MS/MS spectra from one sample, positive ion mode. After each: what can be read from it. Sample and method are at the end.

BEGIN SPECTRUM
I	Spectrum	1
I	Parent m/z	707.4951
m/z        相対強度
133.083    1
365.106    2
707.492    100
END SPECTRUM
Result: Best ion formula, uncertain: C35H72NaO12+. Another ion of the same compound would help confirm this. Confidence 0.66. RT = 8.1 min

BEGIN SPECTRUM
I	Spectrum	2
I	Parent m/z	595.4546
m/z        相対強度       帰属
201.187    1
257.209    5          C15H29O3+
339.251    16
340.254    4
341.259    1
395.276    6          C21H40NaO5+
396.277    1
592.360    1
593.341    1
595.454    100        precursor
END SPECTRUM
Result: Best ion formula, uncertain: C33H64NaO7+. RT = 9.5 min

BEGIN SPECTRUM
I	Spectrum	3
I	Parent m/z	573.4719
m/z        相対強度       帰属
81.070     3
95.085     9          C7H11+
109.099    6
121.100    4
123.115    6
137.133    3
141.129    3
155.142    8          C10H19O+
179.181    4
183.173    8          C12H23O+
201.180    2
235.243    3
245.220    5
257.210    100        C15H29O3+
258.213    15
263.236    5          C18H31O+
264.241    2
299.257    5          C18H35O3+
337.273    11
338.277    4
355.284    25         C21H39O4+
356.281    6
373.295    5          C21H41O5+
411.310    3
519.438    5          C33H59O4+ loss of 3 H2O
537.456    15
538.450    3
555.460    8          C33H63O6+ loss of H2O
END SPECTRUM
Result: Best ion formula, uncertain: C33H65O7+. RT = 9.5 min

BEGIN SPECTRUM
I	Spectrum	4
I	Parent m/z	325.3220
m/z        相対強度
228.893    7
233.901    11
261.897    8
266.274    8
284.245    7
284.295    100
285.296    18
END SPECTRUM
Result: Formula candidates: C20H41N2O+, score 0.10. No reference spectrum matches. RT = 9.9 min

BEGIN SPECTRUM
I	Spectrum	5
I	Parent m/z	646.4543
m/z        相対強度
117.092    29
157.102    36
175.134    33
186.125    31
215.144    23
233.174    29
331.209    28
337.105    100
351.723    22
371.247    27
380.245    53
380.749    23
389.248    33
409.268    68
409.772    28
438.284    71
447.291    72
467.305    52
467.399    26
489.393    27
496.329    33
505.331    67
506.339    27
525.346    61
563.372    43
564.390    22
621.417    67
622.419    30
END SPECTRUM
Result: Small ions: 157.102 C12H13+, 117.092 C6H13O2+. Formula: undetermined. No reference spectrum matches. RT = 11.4 min

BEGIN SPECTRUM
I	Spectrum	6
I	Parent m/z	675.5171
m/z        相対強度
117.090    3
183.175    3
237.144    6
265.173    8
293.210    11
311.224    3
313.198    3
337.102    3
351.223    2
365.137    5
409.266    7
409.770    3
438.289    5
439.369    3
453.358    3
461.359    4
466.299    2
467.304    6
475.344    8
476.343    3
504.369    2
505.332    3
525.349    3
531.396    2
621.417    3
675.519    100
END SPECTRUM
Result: Best ion formula, uncertain: C39H72NaO7+. A better scan would help confirm this. RT = 12.0 min

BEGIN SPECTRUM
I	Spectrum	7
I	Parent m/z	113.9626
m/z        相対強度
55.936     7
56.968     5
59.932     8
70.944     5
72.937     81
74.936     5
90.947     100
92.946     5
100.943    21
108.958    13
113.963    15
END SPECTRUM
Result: Likely inorganic or metal-containing ion. Confidence 0.80. RT = 13.3 min

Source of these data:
Source given for the study: food metagenome
MS platform: maXis
Extract: ethanol-water
Material: beverage
Method: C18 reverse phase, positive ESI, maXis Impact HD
Dataset: GFOP - Food - Plate1-26;28
Tags: Food, Global FoodOmics, GFOP, Beverage
